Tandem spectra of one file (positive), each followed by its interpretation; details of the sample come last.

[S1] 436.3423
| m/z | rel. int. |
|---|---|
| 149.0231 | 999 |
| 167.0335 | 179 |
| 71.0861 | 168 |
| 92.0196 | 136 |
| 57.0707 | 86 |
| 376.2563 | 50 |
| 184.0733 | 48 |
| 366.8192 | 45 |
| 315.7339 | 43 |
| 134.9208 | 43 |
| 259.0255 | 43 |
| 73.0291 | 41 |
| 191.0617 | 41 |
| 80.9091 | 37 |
[M+NH4]+ of C26H42O4; probably Diisononyl phthalate, CC(C)CCCCCCOC(=O)c1ccccc1C(=O)OCCCCCCC(C)C or a near isomer. Class: Benzene and substituted derivatives. This scan alone may not settle the call. RT = 1.5 min.
Candidates for C26H42O4 [M+NH4]+, with the chance of each: Diisononyl phthalate, CC(C)CCCCCCOC(=O)c1ccccc1C(=O)OCCCCCCC(C)C (44%); Dinonyl phthalate, CCCCCCCCCOC(=O)c1ccccc1C(=O)OCCCCCCCCC (7%); Bis(3,5,5-trimethylhexyl) phthalate, CC(CCOC(=O)c1ccccc1C(=O)OCCC(C)CC(C)(C)C)CC(C)(C)C (6%); bis(2-ethylheptyl) benzene-1,2-dicarboxylate, CCCCCC(CC)COC(=O)c1ccccc1C(=O)OCC(CC)CCCCC (3%); something else (40%)
Annotated peaks: 167.0335 = C8H7O4+; 149.0231 = C8H5O3+; 73.0291 = C3H5O2+; 71.0861 = C5H11+; 57.0707 = C4H9+

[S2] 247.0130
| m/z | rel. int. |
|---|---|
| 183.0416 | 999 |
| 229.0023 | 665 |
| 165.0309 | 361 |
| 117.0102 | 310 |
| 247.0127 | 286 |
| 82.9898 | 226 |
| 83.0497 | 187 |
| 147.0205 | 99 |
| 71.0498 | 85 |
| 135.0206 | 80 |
Ion C5H13O7P2+, likely [M+H]+ of C5H12O7P2; structure open. RT = 1.6 min.
Annotated peaks: 247.0127 = precursor; 229.0023 = C5H11O6P2+ loss of H2O; 165.0309 = C5H10O4P+ loss of H3O3P; 147.0205 = C5H8O3P+ loss of H5O4P; 135.0206 = C4H8O3P+; 83.0497 = C5H7O+; 82.9898 = H4O3P+; 71.0498 = C4H7O+

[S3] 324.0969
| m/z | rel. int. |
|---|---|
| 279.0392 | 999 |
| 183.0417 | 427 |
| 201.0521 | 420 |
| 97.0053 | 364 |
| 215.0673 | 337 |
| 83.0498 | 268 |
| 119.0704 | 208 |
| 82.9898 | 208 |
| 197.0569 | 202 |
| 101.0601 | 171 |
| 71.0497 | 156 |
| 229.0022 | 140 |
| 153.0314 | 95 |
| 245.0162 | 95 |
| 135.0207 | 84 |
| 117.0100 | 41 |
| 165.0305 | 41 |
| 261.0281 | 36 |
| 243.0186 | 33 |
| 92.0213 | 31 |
Losses from the precursor: C2H7N to 279.0392. Low-mass fragments fit 119.0704 C5H11O3+, 101.0601 C5H9O2+, 83.0498 C5H7O+, 71.0497 C4H7O+. RT = 1.6 min

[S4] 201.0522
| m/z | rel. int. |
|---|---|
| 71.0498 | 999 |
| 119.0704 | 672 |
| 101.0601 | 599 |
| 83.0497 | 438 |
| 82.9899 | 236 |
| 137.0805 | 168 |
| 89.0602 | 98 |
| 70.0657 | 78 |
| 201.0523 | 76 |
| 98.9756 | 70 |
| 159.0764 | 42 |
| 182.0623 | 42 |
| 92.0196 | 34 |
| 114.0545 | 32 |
Likely OCC(CO)(CO)COP(O)O (C5H13O6P, [M+H]+). RT = 1.6 min.
Candidates for C5H13O6P [M+H]+, with the chance of each: OCC(CO)(CO)COP(O)O (72%); something else (28%)
Annotated peaks: 201.0523 = precursor; 119.0704 = C5H11O3+ from *CC(CO)(CO)CO; 101.0601 = C5H9O2+ loss of H5O4P; 89.0602 = C4H9O2+; 83.0497 = C5H7O+; 82.9899 = H4O3P+; 71.0498 = C4H7O+

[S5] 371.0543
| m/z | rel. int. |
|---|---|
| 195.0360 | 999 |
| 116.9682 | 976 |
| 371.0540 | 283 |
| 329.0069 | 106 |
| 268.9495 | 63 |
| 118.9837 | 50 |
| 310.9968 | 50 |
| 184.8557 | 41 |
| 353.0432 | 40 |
Reads as metal adduct ion. RT = 1.6 min

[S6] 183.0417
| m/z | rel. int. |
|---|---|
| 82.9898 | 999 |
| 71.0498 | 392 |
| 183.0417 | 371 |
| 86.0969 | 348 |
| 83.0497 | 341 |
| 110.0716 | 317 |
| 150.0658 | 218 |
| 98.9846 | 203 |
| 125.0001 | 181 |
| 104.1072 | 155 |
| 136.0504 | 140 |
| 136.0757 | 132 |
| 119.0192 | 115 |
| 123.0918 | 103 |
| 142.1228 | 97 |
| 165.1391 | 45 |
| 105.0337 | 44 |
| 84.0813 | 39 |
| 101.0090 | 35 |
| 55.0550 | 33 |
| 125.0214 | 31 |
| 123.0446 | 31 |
Low-mass fragments fit 83.0497 C5H7O+, 71.0498 C4H7O+. RT = 1.6 min

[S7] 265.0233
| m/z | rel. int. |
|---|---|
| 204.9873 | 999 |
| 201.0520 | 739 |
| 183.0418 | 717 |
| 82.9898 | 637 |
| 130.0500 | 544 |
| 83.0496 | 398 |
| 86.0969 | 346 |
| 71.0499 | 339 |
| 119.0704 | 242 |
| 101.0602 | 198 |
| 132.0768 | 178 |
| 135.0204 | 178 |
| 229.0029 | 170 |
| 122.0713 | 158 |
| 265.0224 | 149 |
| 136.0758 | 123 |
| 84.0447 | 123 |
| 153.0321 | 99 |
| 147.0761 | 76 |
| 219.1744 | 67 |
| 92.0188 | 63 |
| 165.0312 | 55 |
Reads as metal adduct ion. RT = 1.6 min

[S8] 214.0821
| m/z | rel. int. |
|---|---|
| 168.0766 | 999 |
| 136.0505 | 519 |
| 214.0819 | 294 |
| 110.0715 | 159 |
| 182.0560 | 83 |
Likely 3-(1H-imidazol-5-yl)-2-(methoxycarbonylamino)propanoic acid, COC(=O)NC(Cc1cnc[nH]1)C(=O)O (C8H11N3O4, [M+H]+). RT = 1.6 min.
Candidates for C8H11N3O4 [M+H]+, with the chance of each: 3-(1H-imidazol-5-yl)-2-(methoxycarbonylamino)propanoic acid, COC(=O)NC(Cc1cnc[nH]1)C(=O)O (75%); something else (25%)
Annotated peaks: 214.0819 = precursor; 182.0560 = C7H8N3O3+ loss of CH4O; 168.0766 = C7H10N3O2+ loss of CH2O2; 136.0505 = C6H6N3O+ loss of C2H6O3; 110.0715 = C5H8N3+ histidine immonium

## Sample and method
Organism: Homo sapiens
Instrument: Q-Exactive MS
Study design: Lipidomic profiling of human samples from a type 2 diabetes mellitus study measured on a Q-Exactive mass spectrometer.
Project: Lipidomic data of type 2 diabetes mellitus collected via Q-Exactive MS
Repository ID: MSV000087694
